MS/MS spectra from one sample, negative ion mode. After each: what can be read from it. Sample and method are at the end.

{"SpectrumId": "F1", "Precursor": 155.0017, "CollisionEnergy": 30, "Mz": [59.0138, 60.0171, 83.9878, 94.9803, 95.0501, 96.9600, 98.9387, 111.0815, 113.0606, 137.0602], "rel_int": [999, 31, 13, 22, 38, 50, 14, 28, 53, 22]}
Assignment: Candidate ion formulas, none certain: C3H7O5S- (54% of fragment height). If right, neutral C3H8O5S, [M-H]-. Under C3H7O5S-: fragments: 96.9600 HO4S-, 59.0138 C2H3O2-. Retention time: 13.9 min.

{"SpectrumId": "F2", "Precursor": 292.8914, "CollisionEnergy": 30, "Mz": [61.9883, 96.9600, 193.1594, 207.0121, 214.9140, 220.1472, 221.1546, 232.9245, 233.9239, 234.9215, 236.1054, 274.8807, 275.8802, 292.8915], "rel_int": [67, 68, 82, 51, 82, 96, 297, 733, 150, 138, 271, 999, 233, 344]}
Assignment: Reads as inorganic or metal-containing ion. Retention time: 13.9 min.

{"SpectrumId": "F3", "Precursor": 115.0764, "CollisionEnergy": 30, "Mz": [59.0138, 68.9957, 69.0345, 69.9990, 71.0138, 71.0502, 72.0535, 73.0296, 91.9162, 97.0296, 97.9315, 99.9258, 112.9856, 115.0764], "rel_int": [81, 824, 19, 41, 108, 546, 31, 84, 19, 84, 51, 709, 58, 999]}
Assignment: Ion C6H11O2-, likely [M-H]- of C6H12O2; structure open. Retention time: 13.9 min.

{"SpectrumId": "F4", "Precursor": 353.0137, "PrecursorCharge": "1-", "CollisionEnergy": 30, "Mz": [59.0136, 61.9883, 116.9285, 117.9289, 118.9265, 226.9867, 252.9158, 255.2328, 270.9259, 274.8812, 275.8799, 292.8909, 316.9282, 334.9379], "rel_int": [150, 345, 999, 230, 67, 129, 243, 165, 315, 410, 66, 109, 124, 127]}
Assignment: Reads as inorganic or metal-containing ion. Retention time: 13.9 min.

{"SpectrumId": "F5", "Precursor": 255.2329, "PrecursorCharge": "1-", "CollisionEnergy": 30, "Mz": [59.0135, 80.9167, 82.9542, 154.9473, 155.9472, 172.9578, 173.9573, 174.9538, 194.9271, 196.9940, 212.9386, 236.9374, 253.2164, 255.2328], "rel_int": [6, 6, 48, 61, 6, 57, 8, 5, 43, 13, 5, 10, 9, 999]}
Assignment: Ion C16H31O2-, likely [M-H]- of C16H32O2; structure open. Retention time: 13.9 min.

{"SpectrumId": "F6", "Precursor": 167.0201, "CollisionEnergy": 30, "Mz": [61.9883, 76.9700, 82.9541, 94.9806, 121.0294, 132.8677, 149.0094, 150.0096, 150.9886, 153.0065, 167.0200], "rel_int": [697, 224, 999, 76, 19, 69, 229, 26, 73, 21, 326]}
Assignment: Likely magnesium adduct ion: MgC3H10NO3Cl-. Retention time: 13.9 min.

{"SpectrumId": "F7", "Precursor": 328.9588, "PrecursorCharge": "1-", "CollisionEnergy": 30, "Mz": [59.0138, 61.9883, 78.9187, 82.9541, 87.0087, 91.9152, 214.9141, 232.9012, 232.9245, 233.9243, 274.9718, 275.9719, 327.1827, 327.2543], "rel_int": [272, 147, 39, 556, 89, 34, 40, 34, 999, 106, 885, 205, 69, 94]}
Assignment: Reads as inorganic or metal-containing ion. Retention time: 13.9 min.

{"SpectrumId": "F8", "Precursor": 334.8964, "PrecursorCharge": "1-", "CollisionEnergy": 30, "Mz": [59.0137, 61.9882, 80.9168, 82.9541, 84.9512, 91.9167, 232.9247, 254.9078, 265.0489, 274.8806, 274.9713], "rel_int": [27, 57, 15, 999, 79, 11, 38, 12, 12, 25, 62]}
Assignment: Reads as inorganic or metal-containing ion. Retention time: 13.9 min.

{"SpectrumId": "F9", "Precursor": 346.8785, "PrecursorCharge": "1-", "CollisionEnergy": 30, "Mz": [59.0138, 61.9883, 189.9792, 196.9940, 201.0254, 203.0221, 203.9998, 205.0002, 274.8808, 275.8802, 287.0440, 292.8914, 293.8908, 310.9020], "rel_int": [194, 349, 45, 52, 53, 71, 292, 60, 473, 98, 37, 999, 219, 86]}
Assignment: Reads as inorganic or metal-containing ion. Retention time: 13.9 min.

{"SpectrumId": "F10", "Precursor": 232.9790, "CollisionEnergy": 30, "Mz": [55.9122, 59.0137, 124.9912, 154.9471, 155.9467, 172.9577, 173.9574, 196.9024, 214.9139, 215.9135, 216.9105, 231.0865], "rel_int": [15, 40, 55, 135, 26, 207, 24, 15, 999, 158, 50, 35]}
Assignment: Reads as inorganic or metal-containing ion. The spectrum may be mixed. Retention time: 13.9 min.

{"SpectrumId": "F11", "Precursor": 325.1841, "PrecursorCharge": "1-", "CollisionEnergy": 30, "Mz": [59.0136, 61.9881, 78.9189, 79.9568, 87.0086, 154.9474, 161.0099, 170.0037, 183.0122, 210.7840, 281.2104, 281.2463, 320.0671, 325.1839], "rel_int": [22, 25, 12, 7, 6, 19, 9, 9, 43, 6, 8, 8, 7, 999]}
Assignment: Ion formula C18H29O3S-; adduct and structure open. This scan alone may not settle the call. Retention time: 13.9 min.

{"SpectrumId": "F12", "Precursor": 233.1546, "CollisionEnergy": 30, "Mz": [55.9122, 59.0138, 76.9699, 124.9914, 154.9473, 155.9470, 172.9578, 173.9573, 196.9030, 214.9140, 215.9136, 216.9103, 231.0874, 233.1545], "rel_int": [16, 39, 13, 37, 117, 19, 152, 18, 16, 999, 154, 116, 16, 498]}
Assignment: Reads as inorganic or metal-containing ion. The spectrum may be mixed. Retention time: 13.9 min.

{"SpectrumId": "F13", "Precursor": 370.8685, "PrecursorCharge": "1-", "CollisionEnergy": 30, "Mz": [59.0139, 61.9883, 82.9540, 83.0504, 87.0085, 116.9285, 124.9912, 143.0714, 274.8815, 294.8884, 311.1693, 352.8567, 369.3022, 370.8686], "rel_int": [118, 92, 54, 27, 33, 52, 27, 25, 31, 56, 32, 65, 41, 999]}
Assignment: Likely salt cluster ion: C2H4N2O10Cl2Na2K-. This scan alone may not settle the call. Retention time: 13.9 min.

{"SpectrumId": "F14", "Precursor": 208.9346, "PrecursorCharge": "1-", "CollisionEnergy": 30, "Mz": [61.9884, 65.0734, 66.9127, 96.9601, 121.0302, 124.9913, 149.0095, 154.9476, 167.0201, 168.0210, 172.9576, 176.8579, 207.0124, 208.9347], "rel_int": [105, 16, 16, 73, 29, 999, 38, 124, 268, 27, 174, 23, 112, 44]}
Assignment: Candidate ion formulas, none certain: C5H3Cl2N2OS- (43% of fragment height). Neutral losses: HCl to 172.9576. Retention time: 13.9 min.

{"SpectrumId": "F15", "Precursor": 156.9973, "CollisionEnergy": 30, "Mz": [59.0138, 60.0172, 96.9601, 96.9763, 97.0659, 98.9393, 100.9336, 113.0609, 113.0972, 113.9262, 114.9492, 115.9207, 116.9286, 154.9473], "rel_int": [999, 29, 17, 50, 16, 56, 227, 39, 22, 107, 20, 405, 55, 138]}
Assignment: Small ions: 59.0138 C2H3O2-. The spectrum may be mixed. Retention time: 13.9 min.

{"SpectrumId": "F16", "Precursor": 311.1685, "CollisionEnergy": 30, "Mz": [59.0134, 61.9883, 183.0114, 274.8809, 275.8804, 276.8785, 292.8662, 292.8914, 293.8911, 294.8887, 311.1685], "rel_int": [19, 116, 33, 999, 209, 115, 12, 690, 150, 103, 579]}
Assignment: Ion formula probably C17H27O3S-. Some main peaks are unassigned, so the spectrum may be mixed. The spectrum may be mixed. Retention time: 14.0 min.

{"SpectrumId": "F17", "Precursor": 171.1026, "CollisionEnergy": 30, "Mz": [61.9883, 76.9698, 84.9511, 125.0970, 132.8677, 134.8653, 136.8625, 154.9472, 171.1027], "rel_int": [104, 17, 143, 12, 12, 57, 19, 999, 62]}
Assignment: Ion formula probably C9H15O3-. Some main peaks are unassigned, so the spectrum may be mixed. The spectrum may be mixed. Retention time: 14.0 min.

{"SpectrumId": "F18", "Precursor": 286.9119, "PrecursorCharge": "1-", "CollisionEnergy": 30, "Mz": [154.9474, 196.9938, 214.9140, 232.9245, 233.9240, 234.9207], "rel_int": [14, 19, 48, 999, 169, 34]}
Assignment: Reads as inorganic or metal-containing ion. Retention time: 14.0 min.

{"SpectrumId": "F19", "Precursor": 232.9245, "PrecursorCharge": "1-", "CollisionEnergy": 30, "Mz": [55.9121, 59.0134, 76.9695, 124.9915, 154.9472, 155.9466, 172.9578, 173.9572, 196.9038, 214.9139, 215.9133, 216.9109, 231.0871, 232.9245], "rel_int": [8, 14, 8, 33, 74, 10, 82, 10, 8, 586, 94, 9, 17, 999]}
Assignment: Reads as inorganic or metal-containing ion. Retention time: 14.0 min.

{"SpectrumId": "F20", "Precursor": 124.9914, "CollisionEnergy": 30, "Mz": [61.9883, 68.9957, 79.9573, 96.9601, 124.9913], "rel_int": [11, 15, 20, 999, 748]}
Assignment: Ion C2H5O4S-, likely [M-H]- of C2H6O4S; structure open. Retention time: 14.0 min.
Chance of each structure for C2H6O4S [M-H]-: 0.15 Isethionic acid, O=S(=O)(O)CCO; 0.11 Ethyl sulfate, CCOS(=O)(=O)O; 0.74 something else
Annotated peaks: 96.9601: HO4S- loss of C2H4; 124.9913: C2H5O4S- (precursor)

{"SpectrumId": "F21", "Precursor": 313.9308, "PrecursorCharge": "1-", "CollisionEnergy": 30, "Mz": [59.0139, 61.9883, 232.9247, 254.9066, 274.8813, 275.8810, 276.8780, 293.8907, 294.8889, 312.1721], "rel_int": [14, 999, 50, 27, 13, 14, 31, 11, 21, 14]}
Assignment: Likely salt cluster ion: C2H8NO8SNa3K-. Retention time: 14.0 min.

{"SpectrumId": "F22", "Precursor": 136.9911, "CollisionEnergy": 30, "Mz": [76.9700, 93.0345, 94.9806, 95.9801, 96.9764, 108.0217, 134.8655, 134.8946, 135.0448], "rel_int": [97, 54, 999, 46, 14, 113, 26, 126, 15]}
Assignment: Reads as inorganic or metal-containing ion. The spectrum may be mixed. Retention time: 14.0 min.

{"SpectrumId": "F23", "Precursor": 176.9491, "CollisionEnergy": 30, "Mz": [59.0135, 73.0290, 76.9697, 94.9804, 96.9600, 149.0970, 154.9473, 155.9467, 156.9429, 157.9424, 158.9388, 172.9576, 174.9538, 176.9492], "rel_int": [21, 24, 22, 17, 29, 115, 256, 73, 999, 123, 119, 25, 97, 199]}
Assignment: Reads as inorganic or metal-containing ion. Retention time: 14.0 min.

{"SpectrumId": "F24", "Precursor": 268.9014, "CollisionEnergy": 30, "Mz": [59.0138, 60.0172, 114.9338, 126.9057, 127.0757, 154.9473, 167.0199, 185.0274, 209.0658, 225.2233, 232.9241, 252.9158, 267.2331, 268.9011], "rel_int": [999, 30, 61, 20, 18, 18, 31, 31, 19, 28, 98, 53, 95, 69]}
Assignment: Reads as inorganic or metal-containing ion. The spectrum may be mixed. Retention time: 14.0 min.

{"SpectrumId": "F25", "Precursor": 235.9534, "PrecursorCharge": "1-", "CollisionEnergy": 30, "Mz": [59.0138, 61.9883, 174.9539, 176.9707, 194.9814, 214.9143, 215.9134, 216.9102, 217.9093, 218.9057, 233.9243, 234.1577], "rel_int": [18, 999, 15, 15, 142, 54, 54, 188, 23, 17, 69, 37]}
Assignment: Reads as inorganic or metal-containing ion. Retention time: 14.0 min.

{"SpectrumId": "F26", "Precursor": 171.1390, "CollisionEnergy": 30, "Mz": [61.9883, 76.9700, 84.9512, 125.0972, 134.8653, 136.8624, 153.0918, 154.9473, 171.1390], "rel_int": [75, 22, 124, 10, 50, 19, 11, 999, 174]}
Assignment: Ion C10H19O2-, likely [M-H]- of C10H20O2; structure open. Some main peaks are unassigned, so the spectrum may be mixed. Retention time: 14.0 min.

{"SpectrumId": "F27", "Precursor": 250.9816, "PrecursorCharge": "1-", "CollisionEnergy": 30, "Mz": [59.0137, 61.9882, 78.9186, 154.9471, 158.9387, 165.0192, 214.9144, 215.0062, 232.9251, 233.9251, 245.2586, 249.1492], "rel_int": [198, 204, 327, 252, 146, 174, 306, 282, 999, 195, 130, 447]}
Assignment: Reads as inorganic or metal-containing ion. Retention time: 14.0 min.

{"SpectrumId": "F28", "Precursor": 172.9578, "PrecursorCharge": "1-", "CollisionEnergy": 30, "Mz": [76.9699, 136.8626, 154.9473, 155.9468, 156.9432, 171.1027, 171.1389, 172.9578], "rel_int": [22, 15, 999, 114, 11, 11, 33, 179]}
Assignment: Candidate ion formulas, none certain: C5H2ClN2OS- (50% of fragment height). If right, neutral C5H3ClN2OS, [M-H]-. Neutral losses: H2O to 154.9473. Retention time: 14.0 min.

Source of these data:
Instrument: Thermo Q Exactive Orbitrap
Study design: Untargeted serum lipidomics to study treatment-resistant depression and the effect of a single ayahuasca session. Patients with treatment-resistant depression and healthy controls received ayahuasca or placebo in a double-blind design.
This injection: run type: blank; material: Blood (serum); chromatography: Reversed phase; ACQUITY UPLC BEH C18 (50 x 2.1 mm, 1.7 µm)
Study: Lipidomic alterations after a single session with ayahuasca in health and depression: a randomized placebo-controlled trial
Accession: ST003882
